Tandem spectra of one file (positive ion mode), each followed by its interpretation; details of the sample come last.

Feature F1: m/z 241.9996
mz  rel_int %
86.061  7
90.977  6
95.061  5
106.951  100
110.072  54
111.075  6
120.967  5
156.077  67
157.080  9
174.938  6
Likely inorganic or metal-containing ion. A better scan would help confirm this. It comes off at 13 s.

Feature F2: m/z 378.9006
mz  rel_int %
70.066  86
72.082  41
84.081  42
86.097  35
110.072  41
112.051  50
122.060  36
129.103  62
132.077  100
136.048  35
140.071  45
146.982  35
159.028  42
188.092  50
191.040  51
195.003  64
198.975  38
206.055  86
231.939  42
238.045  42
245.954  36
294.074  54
Small ions: 140.071 C7H10NO2+, 129.103 C6H13N2O+, 122.060 C7H8NO+, 112.051 C4H6N3O+, 110.072 C5H8N3+, 86.097 C5H12N+, 84.081 C5H10N+. No confident formula. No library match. It comes off at 15 s.

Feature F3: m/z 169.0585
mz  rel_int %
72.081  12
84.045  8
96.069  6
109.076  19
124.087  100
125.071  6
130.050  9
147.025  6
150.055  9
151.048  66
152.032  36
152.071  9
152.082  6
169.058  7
Ion formula C5H10N2NaO3+; adduct and structure open. Much of the strong signal is not assigned to this ion. It comes off at 16 s.

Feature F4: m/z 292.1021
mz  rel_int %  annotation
58.066  30  C3H8N+
59.069  11
70.066  42  C4H8N+
72.081  100  C4H10N+
74.097  9  C4H12N+
84.045  8  C4H6NO+
84.081  30  C5H10N+
88.040  16  C3H6NO2+
112.087  15
116.071  10  C5H10NO2+ loss of C6H8O6
118.087  98  C5H12NO2+ loss of C6H6O6
120.081  32  C8H10N+ loss of C3H8O8
121.029  10  C7H5O2+ loss of C4H13NO6
129.102  42
130.050  15  C5H8NO3+ loss of C6H10O5
130.086  29  C6H12NO2+ loss of C5H6O6
133.032  15
147.113  34
150.059  8
159.113  23
276.090  15
276.108  9
Ion formula C11H18NO8+; adduct and structure open. A better scan would help confirm this. It comes off at 19 s.
Chance of each structure: N-acetylneuraminate, CC(=O)NC1C(O)CC(O)(C(=O)O)OC1C(O)C(O)CO as [M+H-H2O]+ 23%; 5-N-Acetyl-2-deoxy-2,3-didehydro-neuraminic acid, CC(=O)NC1C(O)C=C(C(=O)O)OC1C(O)C(O)CO as [M+H]+ 20%; CC(=O)NC1C2CC(O)(OC1C(O)C(O)CO)C(=O)O2 as [M+H]+ 5%; CC(=O)NC1C=C(C(=O)O)OC(C(O)C(O)CO)C1O as [M+H]+ 3%; N-acetyl-2,7-anhydro-alpha-neuraminic acid, CC(=O)NC1C(O)CC2(C(=O)O)OC(C(O)CO)C1O2 as [M+H]+ 3%; something else 46%

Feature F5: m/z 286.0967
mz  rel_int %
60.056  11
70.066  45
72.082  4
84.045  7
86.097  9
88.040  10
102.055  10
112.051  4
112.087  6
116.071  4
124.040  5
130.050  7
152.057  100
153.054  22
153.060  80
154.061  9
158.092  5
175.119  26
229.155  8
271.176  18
Small ions: 130.050 C5H8NO3+, 124.040 C6H6NO2+, 112.087 C5H10N3+, 102.055 C4H8NO2+, 88.040 C3H6NO2+, 86.097 C5H12N+, 84.045 C4H6NO+. No confident formula. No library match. It comes off at 21 s.

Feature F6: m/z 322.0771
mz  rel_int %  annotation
56.050  11  C3H6N+
72.082  12  C4H10N+
84.045  85  C4H6NO+
85.029  18  C4H5O2+
86.097  21  C5H12N+
102.055  35  C4H8NO2+
112.051  100
130.050  36  C5H8NO3+ loss of C6H8O7
148.061  12  C5H10NO4+ loss of C6H6O6
156.029  12  C6H6NO4+ loss of C5H10O6
166.050  18  C8H8NO3+ loss of C3H8O7
174.039  26  C6H8NO5+ loss of C5H8O5
194.045  49  C9H8NO4+ loss of C2H8O6
195.048  10
200.128  11
212.055  72  C9H10NO5+ loss of C2H6O5
222.040  8  C10H8NO5+ loss of CH8O5
240.050  46  C10H10NO6+ loss of CH6O4
258.060  32
267.134  25
268.137  12
276.071  15  C10H14NO8+ loss of CH2O2
Likely formula C11H15NO10 ([M+H]+, ion C11H16NO10+). Class: Carboxylic acids and derivatives. It comes off at 25 s.
Chance of each structure for C11H15NO10 [M+H]+: O=C(O)CCC(NC(=O)CC(O)(CC(=O)O)C(=O)O)C(=O)O 41%; O=C(O)CCC(NC(=O)C(O)(CC(=O)O)CC(=O)O)C(=O)O 8%; something else 51%

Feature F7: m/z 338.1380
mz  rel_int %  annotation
56.050  13  C3H6N+
60.045  17  C2H6NO+
74.061  14  C3H8NO+
84.045  10  C4H6NO+
86.097  7  C5H12N+
98.061  35  C5H8NO+
104.053  32  C4H10NS+
110.072  13  C5H8N3+
116.071  100  C5H10NO2+
133.032  24  C5H9O2S+
143.082  81  C6H11N2O2+ loss of C6H13NO4S
150.058  92  C5H12NO2S+ loss of C7H12N2O4
161.092  69  C6H13N2O3+ loss of C6H11NO3S
166.061  8  C7H8N3O2+ loss of C5H16O4S
171.076  12  C7H11N2O3+ loss of C5H13NO3S
181.108  9  C7H17O5+ loss of C5H7N3OS
189.087  72  C7H13N2O4+ loss of C5H11NO2S
192.077  17  C9H10N3O2+ loss of C3H14O4S
209.103  23  C8H17O6+ loss of C4H7N3S
251.106  15  C9H19N2O4S+ loss of C3H5NO2
261.090  8  C10H17N2O4S+ loss of C2H7NO2
320.126  17
[M+H]+ of C12H23N3O6S; a weak lead is Ser-Thr-Met, CSCCC(NC(=O)C(NC(=O)C(N)CO)C(C)O)C(=O)O or something close to it. Class: Carboxylic acids and derivatives. It comes off at 26 s.
Chance of each structure for C12H23N3O6S [M+H]+: Ser-Thr-Met, CSCCC(NC(=O)C(NC(=O)C(N)CO)C(C)O)C(=O)O 41%; something else 59%

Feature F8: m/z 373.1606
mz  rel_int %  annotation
70.066  6  C4H8N+
72.081  4  C4H10N+
84.045  4  C4H6NO+
86.097  20  C5H12N+
129.103  4  C6H13N2O+
130.050  5  C5H8NO3+
147.076  10  C5H11N2O3+
152.071  100  C8H10NO2+
153.074  11
198.037  5
Ion formula probably C16H25N2O8+. It comes off at 28 s.

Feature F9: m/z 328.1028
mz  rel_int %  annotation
69.034  7  C4H5O+
85.029  10  C4H5O2+
97.029  13  C5H5O2+
110.060  8  C6H8NO+
120.081  53  C8H10N+
127.039  14  C6H7O3+
132.081  37  C9H10N+ loss of C5H8O8
143.058  8
144.081  6  C10H10N+ loss of C4H8O8
151.062  11
152.071  100  C8H10NO2+ loss of C6H8O6
153.074  10
166.086  37  C9H12NO2+ loss of C5H6O6
178.086  13  C10H12NO2+ loss of C4H6O6
244.097  7
246.113  11
264.123  39
265.126  6
292.118  48
293.121  8
310.129  83
311.132  14
[M+H]+ of C14H17NO8; a weak lead is Acetaminophen glucuronide, CC(=O)Nc1ccc(OC2OC(C(=O)O)C(O)C(O)C2O)cc1 or something close to it. It comes off at 29 s.
Chance of each structure for C14H17NO8 [M+H]+: Acetaminophen glucuronide, CC(=O)Nc1ccc(OC2OC(C(=O)O)C(O)C(O)C2O)cc1 59%; CC(=O)Nc1ccc(OC(=O)C2OC(O)C(O)C(O)C2O)cc1 3%; something else 38%

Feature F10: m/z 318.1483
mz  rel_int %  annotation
70.066  100  C4H8N+
84.045  9  C4H6NO+
86.097  63  C5H12N+
99.045  13  C5H7O2+
102.055  31  C4H8NO2+
104.053  15  C4H10NS+
120.081  34  C8H10N+ loss of C5H14N2O4S
130.050  8  C5H8NO3+ loss of C8H16N2OS
141.055  16  C7H9O3+ loss of C6H15N3OS
143.118  13  C7H15N2O+ loss of C6H9NO3S
144.066  10  C6H10NO3+ loss of C7H14N2OS
148.060  16  C5H10NO4+ loss of C8H14N2S
153.102  47  C8H13N2O+ loss of C5H11NO3S
157.134  25  C8H17N2O+ loss of C5H7NO3S
172.060  9  C7H10NO4+ loss of C6H14N2S
185.165  10  C10H21N2O+ loss of C3H3NO3S
197.129  8  C10H17N2O2+ loss of C3H7NO2S
201.106  36  C9H17N2OS+ loss of C4H7NO3
221.096  19  C8H17N2O3S+ loss of C5H7NO
229.101  20  C10H17N2O2S+ loss of C3H7NO2
271.977  11
318.149  8  precursor
[M+H]+ of C13H23N3O4S; a weak lead is Pro-Met-Ala, CSCCC(NC(=O)C1CCCN1)C(=O)NC(C)C(=O)O or something close to it. Class: Carboxylic acids and derivatives. It comes off at 30 s.
Chance of each structure for C13H23N3O4S [M+H]+: Pro-Met-Ala, CSCCC(NC(=O)C1CCCN1)C(=O)NC(C)C(=O)O 62%; something else 38%

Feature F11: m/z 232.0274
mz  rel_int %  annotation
74.061  20
110.060  19  C6H8NO+ loss of C2H2O4S
152.071  100  C8H10NO2+ loss of SO3
153.074  11
232.028  11  precursor
[M+H]+ of C8H9NO5S, probably Paracetamol sulfate, CC(=O)Nc1ccc(OS(=O)(=O)O)cc1. Class: Organic sulfuric acids and derivatives. It comes off at 37 s.
Chance of each structure for C8H9NO5S [M+H]+: Paracetamol sulfate, CC(=O)Nc1ccc(OS(=O)(=O)O)cc1 89%; something else 11%

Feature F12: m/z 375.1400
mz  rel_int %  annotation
86.097  8  C5H12N+
108.045  14  C6H6NO+
148.060  4  C5H10NO4+
182.081  100  C9H12NO3+ loss of C6H11NO6
183.085  13
201.123  13  C9H17N2O3+ loss of C6H6O6
[M+NH4]+ of C15H19NO9; a weak lead is COc1cc(NC(C)=O)ccc1OC1OC(C(=O)O)C(O)C(O)C1O or something close to it. Class: Organooxygen compounds. It comes off at 37 s.
Chance of each structure for C15H19NO9 [M+NH4]+: COc1cc(NC(C)=O)ccc1OC1OC(C(=O)O)C(O)C(O)C1O 61%; COc1ccc(NC(C)=O)cc1OC1OC(C(=O)O)C(O)C(O)C1O (in silico) 5%; something else 34%

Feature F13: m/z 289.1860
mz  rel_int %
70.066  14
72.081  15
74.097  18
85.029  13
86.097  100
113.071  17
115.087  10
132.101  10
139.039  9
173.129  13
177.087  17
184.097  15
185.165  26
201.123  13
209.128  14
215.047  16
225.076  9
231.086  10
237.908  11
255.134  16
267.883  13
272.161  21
Precursor loses NH3 to 272.161. Small ions: 173.129 C8H17N2O2+, 115.087 C5H11N2O+, 113.071 C5H9N2O+, 86.097 C5H12N+, 85.029 C4H5O2+, 72.081 C4H10N+. No confident formula. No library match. It comes off at 39 s.

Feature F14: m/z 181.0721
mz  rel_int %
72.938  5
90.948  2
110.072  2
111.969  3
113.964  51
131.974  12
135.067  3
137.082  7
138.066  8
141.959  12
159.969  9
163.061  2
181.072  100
Ion formula C7H9N4O2+; adduct and structure open. It comes off at 39 s.

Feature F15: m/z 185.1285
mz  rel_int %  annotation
98.061  6  C5H8NO+ loss of C4H9NO
100.076  7  C5H10NO+ loss of C4H7NO
125.108  26  C7H13N2+ loss of C2H4O2
126.092  100  C7H12NO+ loss of C2H5NO
127.095  8
143.118  12  C7H15N2O+ loss of C2H2O
163.940  6
185.129  19  precursor
Tentatively N-[3-(2-oxopyrrolidin-1-yl)propyl]acetamide, CC(=O)NCCCN1CCCC1=O (C9H16N2O2, [M+H]+). It comes off at 43 s.
Chance of each structure for C9H16N2O2 [M+H]+: N-[3-(2-oxopyrrolidin-1-yl)propyl]acetamide, CC(=O)NCCCN1CCCC1=O 50%; something else 50%

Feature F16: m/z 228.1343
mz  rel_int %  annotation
70.066  44  C4H8N+ loss of C6H10N2O3
86.097  83  C5H12N+ loss of C5H6N2O3
91.888  8
113.964  29
116.071  100  C5H10NO2+ loss of C5H8N2O
125.108  9  C7H13N2+ loss of C3H5NO3
126.091  16  C7H12NO+ loss of C3H6N2O2
128.951  16
139.123  11  C8H15N2+ loss of C2H3NO3
151.075  14  C9H11O2+ loss of CH7N3O
163.940  45
167.070  12  C9H11O3+ loss of CH7N3
169.086  13  C9H13O3+ loss of CH5N3
182.129  39  C9H16N3O+ loss of CH2O2
185.129  18  C9H17N2O2+ loss of HNCO
185.920  7
186.957  19
187.917  31
204.969  14
205.928  13
211.941  10
228.134  43  precursor
Ion formula probably C10H18N3O3+. It comes off at 46 s.

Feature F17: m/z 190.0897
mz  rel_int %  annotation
55.019  35  C3H3O+ loss of C5H13NOS
76.022  100  C2H6NS+ loss of C6H10O2
77.006  5  C2H5OS+ loss of C6H11NO
77.026  4
84.045  19  C4H6NO+ loss of C4H10OS
91.888  4
97.065  71  C6H9O+ loss of C2H7NOS
98.069  6
102.055  11  C4H8NO2+ loss of C4H8S
103.956  4
105.963  13
113.060  10  C6H9O2+ loss of C2H7NS
121.966  10
130.050  64
148.060  8
148.977  11
149.953  8
166.988  11
167.977  9
168.977  4
172.097  5
186.929  4
Likely formula C8H15NO2S ([M+H]+, ion C8H16NO2S+). It comes off at 49 s.

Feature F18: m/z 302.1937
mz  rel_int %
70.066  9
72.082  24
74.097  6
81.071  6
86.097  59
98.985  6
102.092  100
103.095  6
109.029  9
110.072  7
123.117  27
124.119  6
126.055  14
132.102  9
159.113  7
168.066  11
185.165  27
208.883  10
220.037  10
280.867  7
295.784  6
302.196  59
Small ions: 132.102 C6H14NO2+, 123.117 C9H15+, 110.072 C5H8N3+, 102.092 C5H12NO+, 86.097 C5H12N+, 81.071 C6H9+, 74.097 C4H12N+. No confident formula. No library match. It comes off at 49 s.

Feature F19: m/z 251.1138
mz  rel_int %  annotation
60.045  67  C2H6NO+ loss of C9H9N3O2
86.097  5  C5H12N+ loss of C6H3N3O3
97.065  17  C6H9O+ loss of C5H6N4O2
116.058  5
120.081  65  C8H10N+ loss of C3H5N3O3
137.046  78  C5H5N4O+ loss of C6H10O2
166.086  100  C9H12NO2+ loss of C2H3N3O
179.989  5
187.917  9
200.773  5
207.113  22
211.941  9
229.928  5
229.952  4
233.104  6  C11H13N4O2+ loss of H2O
235.108  7
251.114  49  precursor
Likely formula C11H14N4O3 ([M+H]+, ion C11H15N4O3+). It comes off at 51 s.
Chance of each structure for C11H14N4O3 [M+H]+: O=C(O)CCCCCn1cnc2c(=O)[nH]cnc21 (in silico) 16%; Aristeromycin M, CC1CC(n2cnc3c(=O)[nH]cnc32)C(O)C1O 9%; something else 75%

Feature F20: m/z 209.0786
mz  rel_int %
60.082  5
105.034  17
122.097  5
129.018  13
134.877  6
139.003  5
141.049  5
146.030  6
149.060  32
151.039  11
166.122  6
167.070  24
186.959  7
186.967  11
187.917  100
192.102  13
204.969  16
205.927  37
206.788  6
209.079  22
Ion formula C9H14NaO4+; adduct and structure open. This ion alone may not settle the call. Much of the strong signal is not assigned to this ion. It comes off at 53 s.

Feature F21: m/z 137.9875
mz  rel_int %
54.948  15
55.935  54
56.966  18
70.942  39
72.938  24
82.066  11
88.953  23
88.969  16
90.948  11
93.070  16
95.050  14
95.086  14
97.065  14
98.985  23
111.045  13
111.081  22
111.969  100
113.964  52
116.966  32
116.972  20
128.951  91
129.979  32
Likely inorganic or metal-containing ion. It comes off at 57 s.

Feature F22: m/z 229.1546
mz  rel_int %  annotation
61.040  12
70.066  19  C4H8N+ loss of C7H13NO3
72.081  6  C4H10N+ loss of C7H11NO3
84.045  8  C4H6NO+ loss of C7H15NO2
84.960  8
86.097  70  C5H12N+ loss of C6H9NO3
97.065  13  C6H9O+ loss of C5H12N2O2
113.964  18
116.071  100  C5H10NO2+ loss of C6H11NO
117.074  6
118.087  10  C5H12NO2+ loss of C6H9NO
121.101  6  C9H13+ loss of C2H8N2O3
123.081  8  C8H11O+ loss of C3H10N2O2
125.060  11  C7H9O2+ loss of C4H12N2O
128.951  6
151.075  30  C9H11O2+ loss of C2H10N2O
169.086  18  C9H13O3+ loss of C2H8N2
170.147  6
183.113  14  C9H15N2O2+ loss of C2H6O
187.917  11
210.921  5
229.155  9  precursor
[M+H]+ of C11H20N2O3; a weak lead is H-Ile-Pro-OH, CCC(C)C(N)C(=O)N1CCCC1C(=O)O or something close to it. Class: Carboxylic acids and derivatives. It comes off at 59 s.

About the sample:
Sample origin: Homo sapiens
Acquired on: Q Exactive
Study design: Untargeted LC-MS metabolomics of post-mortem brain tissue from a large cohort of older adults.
Material: brain tissue
Project: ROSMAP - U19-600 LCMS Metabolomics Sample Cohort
Tags: brain
